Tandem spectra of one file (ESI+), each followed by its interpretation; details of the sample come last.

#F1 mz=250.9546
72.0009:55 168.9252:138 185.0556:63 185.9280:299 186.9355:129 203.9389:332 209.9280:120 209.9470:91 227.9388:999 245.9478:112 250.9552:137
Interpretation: Reads as inorganic or metal-containing ion. (p = 0.80). Retention time: 452 s.

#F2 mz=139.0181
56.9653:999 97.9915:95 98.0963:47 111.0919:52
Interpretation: Likely calcium adduct ion: CaC4H7N2O+. This scan alone may not settle the call. (p = 0.90). Retention time: 425 s.

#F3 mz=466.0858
92.0495:56[C6H6N+] 108.0442:145[C6H6NO+] 154.0609:129[C6H8N3O2+] 155.0690:357[C6H9N3O2+•] 156.0116:999[C6H6NO2S+] 156.0770:755[C6H10N3O2+] 170.0277:59[C7H8NO2S+] 183.0921:67 218.0230:115 243.0875:256 245.1043:93[C12H13N4O2+] 246.1109:49 247.0534:54 310.0724:219[C12H14N4O4S+•] 322.1310:57[C17H16N5O2+] 329.0263:70[C12H13N2O5S2+] 466.0855:729[C18H20N5O6S2+ precursor]
Interpretation: [M+H]+ of C18H19N5O6S2; best candidate, uncertain: COc1cc(NS(=O)(=O)c2ccc(NS(=O)(=O)c3ccc(N)cc3)cc2)nc(OC)n1. Class: Benzene and substituted derivatives. (p = 0.63). Retention time: 483 s.
Candidates for C18H19N5O6S2 [M+H]+, with the chance of each: COc1cc(NS(=O)(=O)c2ccc(NS(=O)(=O)c3ccc(N)cc3)cc2)nc(OC)n1 0.63 | COc1ncnc(NS(=O)(=O)c2ccc(NS(=O)(=O)c3ccc(N)cc3)cc2)c1OC 0.08 | something else 0.29

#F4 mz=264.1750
70.0655:80[C4H8N+] 91.0543:535[C7H7+ benzyl/tropylium] 105.0700:471[C8H9+] 117.0700:450[C9H9+] 129.0701:48[C10H9+] 155.0857:131[C12H11+] 178.0779:80[C14H10+•] 191.0854:204[C15H11+ loss of C4H11N] 198.9849:87 205.1008:116[C16H13+ loss of C3H9N] 218.1091:88[C17H14+•] 222.9850:68 233.1325:759[C18H17+ loss of CH5N] 240.9957:140 264.1751:999[C19H22N+ precursor]
Interpretation: Likely Nortriptyline, CNCCC=C1c2ccccc2CCc2ccccc21 (C19H21N, [M+H]+). Class: Dibenzocycloheptenes. (p = 0.74). Retention time: 406 s.
Candidates for C19H21N [M+H]+, with the chance of each: Nortriptyline, CNCCC=C1c2ccccc2CCc2ccccc21 0.74 | something else 0.26

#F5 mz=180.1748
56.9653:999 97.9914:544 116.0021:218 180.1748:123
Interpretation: Tentative composition C12H22N+. May be an in-source fragment. Some main peaks are unassigned, so the spectrum may be mixed. Retention time: 483 s.

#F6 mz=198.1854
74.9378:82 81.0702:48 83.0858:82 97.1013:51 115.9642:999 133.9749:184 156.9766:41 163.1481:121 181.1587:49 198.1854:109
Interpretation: Tentative composition C12H24NO+. Some main peaks are unassigned, so the spectrum may be mixed. Retention time: 482 s.

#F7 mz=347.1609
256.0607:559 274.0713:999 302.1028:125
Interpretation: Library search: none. Ranked ion formulas (unconfirmed): C18H23N2O5+ (score 0.38, explains 59%). Losses from the precursor: C2H7N to 302.1028. Retention time: 527 s.

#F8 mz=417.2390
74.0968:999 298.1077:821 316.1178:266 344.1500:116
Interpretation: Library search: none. Ranked ion formulas (unconfirmed): C23H33N2O5+ (score 0.34, explains 54%). Retention time: 548 s.

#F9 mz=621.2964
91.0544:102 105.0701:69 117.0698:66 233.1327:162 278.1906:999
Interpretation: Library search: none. Formula: undetermined. Retention time: 416 s.

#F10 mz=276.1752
58.0657:166[C3H8N+ dimethyliminium] 84.0810:144[C5H10N+] 85.8795:12 91.0540:18[C7H7+ benzyl/tropylium] 117.0699:18[C9H9+] 153.0699:15[C12H9+] 191.0863:92[C15H11+ loss of C5H11N] 203.0851:23[C16H11+ loss of C4H11N] 205.1014:85[C16H13+ loss of C4H9N] 211.9273:15 215.0861:52 216.0938:194[C17H12+•] 229.1010:25 231.1172:289[C18H15+ loss of C2H7N] 233.1319:16[C18H17+ loss of C2H5N] 234.9520:55 276.1751:999[C20H22N+ precursor]
Interpretation: Likely cyclobenzaprine, CN(C)CCC=C1c2ccccc2C=Cc2ccccc21 (C20H21N, [M+H]+). Class: Dibenzocycloheptenes. (p = 0.75). Retention time: 404 s.
Candidates for C20H21N [M+H]+, with the chance of each: cyclobenzaprine, CN(C)CCC=C1c2ccccc2C=Cc2ccccc21 0.75 | something else 0.25

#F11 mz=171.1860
72.0811:117[C4H10N+ loss of C6H13N] 86.0966:67[C5H12N+ loss of C5H11N] 100.1122:999[C6H14N+ loss of C4H9N] 113.1075:88[C6H13N2+ loss of C4H10] 130.0080:75 142.1467:322 148.0186:49 171.1857:153[C10H23N2+ precursor]
Interpretation: Ion C10H23N2+, likely [M+H]+ of C10H22N2; structure open. (p = 0.87). Retention time: 464 s.
Candidates for C10H22N2 [M+H]+, with the chance of each: N,N,N',N'-tetraethylethene-1,2-diamine, CCN(C=CN(CC)CC)CC 0.17 | something else 0.83

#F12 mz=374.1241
74.0967:100[C4H12N+] 286.0723:97[C15H12NO5+ loss of C4H8O2] 296.0565:73[C16H10NO5+ loss of C3H10O2] 300.0866:110[C16H14NO5+ loss of C3H6O2] 314.0673:676 314.1032:210[C17H16NO5+ loss of C2H4O2] 318.0980:47[C16H16NO6+ loss of C3H4O] 328.0817:71[C17H14NO6+ loss of C2H6O] 346.0926:999[C17H16NO7+ loss of C2H4]
Interpretation: Tentative composition C19H20NO7+. (p = 0.82). Retention time: 456 s.

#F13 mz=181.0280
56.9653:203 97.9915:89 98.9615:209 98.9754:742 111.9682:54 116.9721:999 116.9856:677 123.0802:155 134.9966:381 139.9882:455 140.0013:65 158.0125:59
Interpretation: Reads as inorganic or metal-containing ion. (p = 0.80). Retention time: 415 s.

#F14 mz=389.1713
270.0767:105[C15H12NO4+] 288.0878:43[C15H14NO5+] 298.0714:96 316.0820:999[C16H14NO6+ loss of C4H11N] 344.1138:249[C18H18NO6+ loss of C2H7N]
Interpretation: Tentative composition C20H25N2O6+. (p = 0.55). Retention time: 424 s.

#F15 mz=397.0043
130.0166:77[C4H5ClN3+] 169.0633:89 180.0328:168[C8H7ClN3+] 204.0326:999 206.0483:121[C10H9ClN3+] 220.0275:867[C10H7ClN3O+] 267.9945:741[C10H7ClN3O2S+] 397.0037:349[C14H11Cl2N6O2S+ precursor]
Interpretation: Ion C14H11Cl2N6O2S+, likely [M+H]+ of C14H10Cl2N6O2S; structure open. Class: Benzene and substituted derivatives. (p = 0.77). Retention time: 466 s.

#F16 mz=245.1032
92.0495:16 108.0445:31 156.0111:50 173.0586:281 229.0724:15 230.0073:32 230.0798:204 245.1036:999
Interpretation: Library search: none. Ranked ion formulas (unconfirmed): C12H13N4O2+ (score 0.20, explains 70%). Retention time: 397 s.

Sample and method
Acquired on: Q Exactive
Study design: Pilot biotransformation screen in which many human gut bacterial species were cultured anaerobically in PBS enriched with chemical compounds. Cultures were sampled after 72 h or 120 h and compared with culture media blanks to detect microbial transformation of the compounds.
Sample: method: reverse phase C18, positive mode, Q Exactive; run type: pooled QC
Title: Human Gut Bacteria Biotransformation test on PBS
